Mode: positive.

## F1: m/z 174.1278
174.1277:999[C12H16N+ precursor] 132.0808:260[C9H10N+ (loss of C3H6)] 57.0340:96 159.1043:92[C11H13N+•] 93.0575:82[C6H7N+•] 118.0651:80[C8H8N+ (loss of C4H8)] 146.0812:40 144.0809:39[C10H10N+ (loss of C2H6)] 146.0595:36 63.0607:26
Call: Likely 2,2,4-Trimethyl-1,2-dihydroquinoline, CC1=CC(C)(C)Nc2ccccc21 (C12H15N, [M+H]+). Estimated probability 0.75. RT = 78 s.
Possible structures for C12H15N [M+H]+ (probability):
2,2,4-Trimethyl-1,2-dihydroquinoline, CC1=CC(C)(C)Nc2ccccc21: 75%
not listed: 25%

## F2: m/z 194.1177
194.1173:999[C11H16NO2+ precursor] 135.0441:954[C8H7O2+ (loss of C3H9N)] 58.0659:271[C3H8N+ (loss of C8H8O2)] 170.9734:264 121.0647:214[C8H9O+ (loss of C3H7NO)] 141.9702:207 142.9779:107 149.0595:80[C9H9O2+ (loss of C2H7N)] 147.9571:71 82.9337:59
Call: C11H16NO2+; most likely C11H15NO2 as [M+H]+. No structure assigned. This scan alone may not settle the call. Estimated probability 0.84. RT = 79 s

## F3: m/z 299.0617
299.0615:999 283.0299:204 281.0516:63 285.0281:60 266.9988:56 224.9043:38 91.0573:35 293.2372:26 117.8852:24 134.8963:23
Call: Reads as metal adduct ion. Estimated probability 0.52. RT = 79 s

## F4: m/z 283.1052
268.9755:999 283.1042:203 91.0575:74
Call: Composition C14H16N2NaO3+; not identified further. This ion alone may not settle the call. Some main peaks are unassigned, so the spectrum may be mixed. RT = 80 s

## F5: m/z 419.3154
71.0862:999[C5H11+] 149.0232:888[C8H5O3+] 57.0705:573[C4H9+] 85.1017:436[C6H13+] 223.7707:86 223.7496:78 349.1433:59 78.9818:55
Call: C26H43O4+; most likely C26H42O4 as [M+H]+. No structure assigned. Estimated probability 0.97. RT = 80 s.
Possible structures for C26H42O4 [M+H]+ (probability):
Diisononyl phthalate, CC(C)CCCCCCOC(=O)c1ccccc1C(=O)OCCCCCCC(C)C: 30%
Bis(3,5,5-trimethylhexyl) phthalate, CC(CCOC(=O)c1ccccc1C(=O)OCCC(C)CC(C)(C)C)CC(C)(C)C: 5%
bis(2,4-dimethylheptyl) benzene-1,2-dicarboxylate, CCCC(C)CC(C)COC(=O)c1ccccc1C(=O)OCC(C)CC(C)CCC: 3%
not listed: 62%

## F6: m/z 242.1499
86.0969:999[C5H12N+ (loss of C6H8N2O3)] 197.1284:554[C10H17N2O2+ (loss of CH3NO)] 84.0449:443[C4H6NO+ (loss of C7H14N2O2)] 225.1234:377[C11H17N2O3+ (loss of NH3)] 129.0659:114[C5H9N2O2+ (loss of C6H11NO)] 141.0665:86[C6H9N2O2+ (loss of C5H11NO)] 221.8580:82 221.8815:80
Call: Tentatively CC(C)CC1NC(=O)C(CCC(N)=O)NC1=O or a related isomer (C11H19N3O3, [M+H]+). Estimated probability 0.63. RT = 82 s.
Possible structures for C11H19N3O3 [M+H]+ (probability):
CC(C)CC1NC(=O)C(CCC(N)=O)NC1=O: 63%
3-(5-butan-2-yl-3,6-dioxopiperazin-2-yl)propanamide, CCC(C)C1NC(=O)C(CCC(N)=O)NC1=O (in silico): 3%
not listed: 34%

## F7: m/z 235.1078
120.0810:999[C8H10N+ (loss of C4H5NO3)] 207.1128:286[C11H15N2O2+ (loss of CO)] 162.0915:236[C10H12NO+ (loss of C2H3NO2)] 60.0450:204[C2H6NO+ (loss of C10H9NO2)] 235.1072:178[C12H15N2O3+ precursor] 91.0545:162[C7H7+ (loss of C5H8N2O3)] 57.0704:140[C4H9+ (loss of C8H6N2O3)] 179.1060:122[C11H15O2+ (loss of CN2O)] 87.0556:88[C3H7N2O+ (loss of C9H8O2)] 144.0807:71[C10H10N+ (loss of C2H5NO3)]
Call: Tentatively CYCLO(-PHE-SER), O=C1NC(Cc2ccccc2)C(=O)NC1CO or a related isomer (C12H14N2O3, [M+H]+). Likely class: Carboxylic acids and derivatives. Estimated probability 0.60. RT = 82 s.
Possible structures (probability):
CYCLO(-PHE-SER), O=C1NC(Cc2ccccc2)C(=O)NC1CO as [M+H]+: 60%
Ser-phe, NC(CO)C(=O)NC(Cc1ccccc1)C(=O)O as [M+H-H2O]+: 6%
not listed: 34%

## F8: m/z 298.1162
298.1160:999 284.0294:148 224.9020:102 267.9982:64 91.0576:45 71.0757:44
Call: Composition C14H17N3NaO3+; not identified further. This ion alone may not settle the call. RT = 82 s

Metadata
Species: Bacillus subtilis
Mass spectrometer: Q Exactive HF
Study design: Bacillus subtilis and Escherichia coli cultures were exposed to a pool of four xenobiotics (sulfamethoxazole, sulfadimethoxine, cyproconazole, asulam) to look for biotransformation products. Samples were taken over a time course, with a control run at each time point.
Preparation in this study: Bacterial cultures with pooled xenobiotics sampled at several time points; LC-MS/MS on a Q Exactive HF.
Method: Q Exactive HF
Time: time point 8
Data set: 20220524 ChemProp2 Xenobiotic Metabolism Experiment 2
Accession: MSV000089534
